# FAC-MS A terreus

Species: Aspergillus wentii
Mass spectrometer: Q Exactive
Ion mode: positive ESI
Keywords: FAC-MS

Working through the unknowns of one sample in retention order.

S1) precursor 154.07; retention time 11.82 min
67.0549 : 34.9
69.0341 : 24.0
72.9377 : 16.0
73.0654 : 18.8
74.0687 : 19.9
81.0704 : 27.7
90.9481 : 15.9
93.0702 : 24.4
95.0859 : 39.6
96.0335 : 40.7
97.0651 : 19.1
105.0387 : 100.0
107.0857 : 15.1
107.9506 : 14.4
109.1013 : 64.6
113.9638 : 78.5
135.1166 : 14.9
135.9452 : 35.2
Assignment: Fragments with one fitting formula: 107.0857 C8H11+, 95.0859 C7H11+, 93.0702 C7H9+.

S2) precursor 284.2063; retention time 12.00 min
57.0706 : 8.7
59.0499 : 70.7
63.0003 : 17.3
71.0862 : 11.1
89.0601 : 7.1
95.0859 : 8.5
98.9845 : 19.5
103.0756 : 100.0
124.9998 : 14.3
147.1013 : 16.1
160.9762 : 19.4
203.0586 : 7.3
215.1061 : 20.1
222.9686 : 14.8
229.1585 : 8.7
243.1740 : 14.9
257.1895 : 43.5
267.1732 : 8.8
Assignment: Fragments with one fitting formula: 95.0859 C7H11+.

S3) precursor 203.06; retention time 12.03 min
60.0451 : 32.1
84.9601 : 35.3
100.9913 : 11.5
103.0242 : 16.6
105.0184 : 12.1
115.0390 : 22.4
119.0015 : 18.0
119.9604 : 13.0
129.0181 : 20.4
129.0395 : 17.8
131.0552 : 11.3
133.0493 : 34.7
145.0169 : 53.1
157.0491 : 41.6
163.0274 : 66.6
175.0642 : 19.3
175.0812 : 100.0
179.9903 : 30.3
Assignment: Not annotated.

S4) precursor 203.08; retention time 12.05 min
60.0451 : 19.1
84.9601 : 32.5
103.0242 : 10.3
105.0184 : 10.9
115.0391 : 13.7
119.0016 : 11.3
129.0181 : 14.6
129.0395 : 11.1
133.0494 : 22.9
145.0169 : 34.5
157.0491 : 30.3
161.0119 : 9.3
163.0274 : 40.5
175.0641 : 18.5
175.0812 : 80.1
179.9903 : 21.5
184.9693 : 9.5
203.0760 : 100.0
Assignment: Fragments with one fitting formula: 157.0491 C7H9O4+, 133.0494 C5H9O4+, 129.0181 C5H5O4+.

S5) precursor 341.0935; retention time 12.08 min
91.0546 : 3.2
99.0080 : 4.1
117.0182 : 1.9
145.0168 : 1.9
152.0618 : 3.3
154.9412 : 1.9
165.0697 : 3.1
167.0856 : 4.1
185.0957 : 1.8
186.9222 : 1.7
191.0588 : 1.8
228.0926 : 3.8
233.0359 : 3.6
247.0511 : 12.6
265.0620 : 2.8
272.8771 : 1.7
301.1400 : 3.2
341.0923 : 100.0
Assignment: Fragments with one fitting formula: 167.0856 C13H11+, 117.0182 C4H5O4+, 99.0080 C4H3O3+, 91.0546 C7H7+. Often a marker: 91.0546 (benzyl or tropylium); isomers are possible.

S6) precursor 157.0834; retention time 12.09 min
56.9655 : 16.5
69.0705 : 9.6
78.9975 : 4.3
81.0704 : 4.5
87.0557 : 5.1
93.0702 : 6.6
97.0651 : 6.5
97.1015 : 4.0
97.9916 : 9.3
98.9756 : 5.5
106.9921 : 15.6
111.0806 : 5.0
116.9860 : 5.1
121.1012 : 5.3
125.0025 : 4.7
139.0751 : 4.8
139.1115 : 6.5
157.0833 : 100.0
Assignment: No confident match or formula.

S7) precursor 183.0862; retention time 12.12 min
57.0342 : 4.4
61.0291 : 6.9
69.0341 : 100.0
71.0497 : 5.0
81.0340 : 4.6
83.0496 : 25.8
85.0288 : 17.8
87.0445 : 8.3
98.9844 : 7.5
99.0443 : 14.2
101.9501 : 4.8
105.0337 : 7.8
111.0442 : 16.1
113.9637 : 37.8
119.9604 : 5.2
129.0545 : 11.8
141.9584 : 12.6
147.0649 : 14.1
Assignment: Unknown.

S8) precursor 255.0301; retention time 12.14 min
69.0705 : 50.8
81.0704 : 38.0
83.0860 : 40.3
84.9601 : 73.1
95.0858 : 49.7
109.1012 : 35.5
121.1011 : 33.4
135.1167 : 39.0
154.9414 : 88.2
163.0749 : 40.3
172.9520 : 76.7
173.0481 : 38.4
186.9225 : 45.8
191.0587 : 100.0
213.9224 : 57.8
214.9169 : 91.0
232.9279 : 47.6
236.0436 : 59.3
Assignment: No confident match or formula.

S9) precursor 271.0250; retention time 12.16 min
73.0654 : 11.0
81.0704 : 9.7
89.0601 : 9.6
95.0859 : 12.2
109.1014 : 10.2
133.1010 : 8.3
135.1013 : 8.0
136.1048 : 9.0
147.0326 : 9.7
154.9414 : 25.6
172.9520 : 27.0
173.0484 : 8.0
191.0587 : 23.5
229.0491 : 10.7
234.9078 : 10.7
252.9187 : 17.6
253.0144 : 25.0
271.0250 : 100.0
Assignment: Fragments with one fitting formula: 89.0601 C4H9O2+. Often a marker: 89.0601 (polyethylene glycol unit); isomers are possible.

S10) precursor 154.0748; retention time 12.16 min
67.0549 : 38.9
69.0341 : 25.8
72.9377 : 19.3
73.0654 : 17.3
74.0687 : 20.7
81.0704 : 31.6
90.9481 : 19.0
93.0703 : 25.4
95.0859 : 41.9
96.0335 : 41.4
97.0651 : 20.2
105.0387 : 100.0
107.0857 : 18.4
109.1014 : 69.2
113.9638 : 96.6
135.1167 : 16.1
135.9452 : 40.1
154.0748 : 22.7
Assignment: Fragments with one fitting formula: 97.0651 C6H9O+, 93.0703 C7H9+.

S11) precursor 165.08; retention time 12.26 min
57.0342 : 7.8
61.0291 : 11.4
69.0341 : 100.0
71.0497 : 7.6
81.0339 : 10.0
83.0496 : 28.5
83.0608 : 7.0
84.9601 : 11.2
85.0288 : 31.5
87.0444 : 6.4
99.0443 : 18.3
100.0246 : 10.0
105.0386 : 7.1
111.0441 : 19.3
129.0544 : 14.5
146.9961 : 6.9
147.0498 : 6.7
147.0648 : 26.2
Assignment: Fragments with one fitting formula: 111.0441 C6H7O2+, 99.0443 C5H7O2+.

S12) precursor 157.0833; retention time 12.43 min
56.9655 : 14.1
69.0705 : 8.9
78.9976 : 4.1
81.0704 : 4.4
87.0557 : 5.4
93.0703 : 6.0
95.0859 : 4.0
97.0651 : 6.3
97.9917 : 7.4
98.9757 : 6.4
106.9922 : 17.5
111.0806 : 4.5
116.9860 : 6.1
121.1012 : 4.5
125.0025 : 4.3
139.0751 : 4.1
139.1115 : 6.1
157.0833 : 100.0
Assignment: Unknown.

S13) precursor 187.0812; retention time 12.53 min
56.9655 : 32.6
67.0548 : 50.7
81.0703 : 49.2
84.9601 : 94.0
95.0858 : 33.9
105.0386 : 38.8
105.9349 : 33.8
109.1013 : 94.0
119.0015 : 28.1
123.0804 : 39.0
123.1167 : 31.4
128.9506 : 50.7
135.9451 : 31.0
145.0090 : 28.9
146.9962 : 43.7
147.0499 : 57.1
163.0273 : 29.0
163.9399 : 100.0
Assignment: Unknown.

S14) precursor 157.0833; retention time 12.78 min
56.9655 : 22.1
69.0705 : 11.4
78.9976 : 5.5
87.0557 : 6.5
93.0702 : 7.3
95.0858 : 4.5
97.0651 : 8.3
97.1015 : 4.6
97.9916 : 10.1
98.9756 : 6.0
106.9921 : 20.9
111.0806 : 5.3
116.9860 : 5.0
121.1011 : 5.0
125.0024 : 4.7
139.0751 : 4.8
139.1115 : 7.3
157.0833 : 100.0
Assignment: No confident match or formula.

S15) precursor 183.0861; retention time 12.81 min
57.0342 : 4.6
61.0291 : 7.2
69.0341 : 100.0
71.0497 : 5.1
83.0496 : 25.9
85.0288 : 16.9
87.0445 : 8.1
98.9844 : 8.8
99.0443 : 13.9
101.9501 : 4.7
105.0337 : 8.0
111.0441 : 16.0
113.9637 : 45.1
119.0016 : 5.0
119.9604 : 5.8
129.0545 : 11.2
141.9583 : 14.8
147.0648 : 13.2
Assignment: No annotation.

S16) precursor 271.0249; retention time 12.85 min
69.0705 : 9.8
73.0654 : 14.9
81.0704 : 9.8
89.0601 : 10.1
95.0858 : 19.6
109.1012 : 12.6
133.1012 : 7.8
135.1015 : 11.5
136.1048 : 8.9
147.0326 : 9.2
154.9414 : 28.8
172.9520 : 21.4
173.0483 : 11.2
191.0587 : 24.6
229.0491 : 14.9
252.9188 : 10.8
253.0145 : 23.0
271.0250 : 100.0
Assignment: No confident match or formula.

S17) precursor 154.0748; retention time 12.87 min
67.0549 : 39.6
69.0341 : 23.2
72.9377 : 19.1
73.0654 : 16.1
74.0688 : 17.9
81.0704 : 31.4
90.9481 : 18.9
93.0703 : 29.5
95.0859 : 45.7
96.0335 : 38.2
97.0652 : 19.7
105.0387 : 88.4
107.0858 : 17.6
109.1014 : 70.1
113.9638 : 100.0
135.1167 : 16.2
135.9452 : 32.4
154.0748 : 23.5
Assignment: Fragments with one fitting formula: 97.0652 C6H9O+.

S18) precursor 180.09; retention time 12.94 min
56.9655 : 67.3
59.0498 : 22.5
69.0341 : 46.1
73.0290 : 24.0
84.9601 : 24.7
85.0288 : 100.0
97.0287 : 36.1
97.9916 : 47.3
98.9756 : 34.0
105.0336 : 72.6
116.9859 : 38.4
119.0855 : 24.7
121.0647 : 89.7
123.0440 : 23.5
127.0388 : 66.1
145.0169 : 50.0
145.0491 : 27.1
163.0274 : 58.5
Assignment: Fragments with one fitting formula: 123.0440 C7H7O2+, 121.0647 C8H9O+, 119.0855 C9H11+.

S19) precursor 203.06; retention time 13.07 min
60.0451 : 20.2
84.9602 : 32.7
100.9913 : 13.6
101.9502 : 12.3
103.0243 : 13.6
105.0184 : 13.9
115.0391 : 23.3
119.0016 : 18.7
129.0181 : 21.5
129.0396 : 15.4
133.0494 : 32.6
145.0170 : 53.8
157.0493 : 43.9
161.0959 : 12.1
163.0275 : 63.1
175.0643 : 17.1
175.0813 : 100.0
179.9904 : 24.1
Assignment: Unassigned.

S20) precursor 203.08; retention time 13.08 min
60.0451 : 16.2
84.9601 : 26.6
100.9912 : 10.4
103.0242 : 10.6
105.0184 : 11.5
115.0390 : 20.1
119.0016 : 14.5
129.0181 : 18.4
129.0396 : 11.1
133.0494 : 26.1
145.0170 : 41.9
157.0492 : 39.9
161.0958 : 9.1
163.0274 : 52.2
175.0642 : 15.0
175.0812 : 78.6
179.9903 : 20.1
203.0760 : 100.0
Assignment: Fragments with one fitting formula: 157.0492 C7H9O4+, 133.0494 C5H9O4+, 129.0181 C5H5O4+.

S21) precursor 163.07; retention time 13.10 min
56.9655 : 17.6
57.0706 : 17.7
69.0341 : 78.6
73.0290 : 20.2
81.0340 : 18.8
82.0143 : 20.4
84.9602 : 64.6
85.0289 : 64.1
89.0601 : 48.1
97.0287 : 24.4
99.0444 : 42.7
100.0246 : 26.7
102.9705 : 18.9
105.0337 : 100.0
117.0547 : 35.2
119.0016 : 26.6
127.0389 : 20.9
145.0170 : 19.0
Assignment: Fragments with one fitting formula: 117.0547 C5H9O3+.

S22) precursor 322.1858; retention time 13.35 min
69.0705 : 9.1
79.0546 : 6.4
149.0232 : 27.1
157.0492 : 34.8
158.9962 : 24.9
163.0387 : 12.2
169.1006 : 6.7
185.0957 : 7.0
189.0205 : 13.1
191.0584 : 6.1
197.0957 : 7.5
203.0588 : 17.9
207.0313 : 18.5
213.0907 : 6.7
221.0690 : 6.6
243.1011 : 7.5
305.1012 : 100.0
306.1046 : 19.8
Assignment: Fragments with one fitting formula: 79.0546 C6H7+.

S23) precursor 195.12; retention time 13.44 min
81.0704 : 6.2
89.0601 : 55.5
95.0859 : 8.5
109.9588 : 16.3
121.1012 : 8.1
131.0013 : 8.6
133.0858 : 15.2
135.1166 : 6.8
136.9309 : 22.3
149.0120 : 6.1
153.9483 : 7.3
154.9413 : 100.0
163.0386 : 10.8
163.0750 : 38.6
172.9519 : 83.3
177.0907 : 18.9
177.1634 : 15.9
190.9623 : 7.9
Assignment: Fragments with one fitting formula: 135.1166 C10H15+, 95.0859 C7H11+.

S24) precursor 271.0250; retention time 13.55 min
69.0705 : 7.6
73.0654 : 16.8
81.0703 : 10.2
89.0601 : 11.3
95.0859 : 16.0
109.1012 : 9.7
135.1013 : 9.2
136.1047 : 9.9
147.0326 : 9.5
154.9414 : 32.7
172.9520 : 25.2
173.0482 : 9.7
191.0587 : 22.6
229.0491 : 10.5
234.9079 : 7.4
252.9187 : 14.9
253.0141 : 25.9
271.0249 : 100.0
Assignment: Not annotated.

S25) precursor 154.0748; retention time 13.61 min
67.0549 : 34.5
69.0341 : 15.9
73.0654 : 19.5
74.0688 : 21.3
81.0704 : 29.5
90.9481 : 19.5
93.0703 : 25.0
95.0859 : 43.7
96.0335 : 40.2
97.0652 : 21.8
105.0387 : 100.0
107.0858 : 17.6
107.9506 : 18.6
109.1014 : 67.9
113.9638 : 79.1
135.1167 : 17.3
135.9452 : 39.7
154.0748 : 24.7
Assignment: Fragments with one fitting formula: 97.0652 C6H9O+.
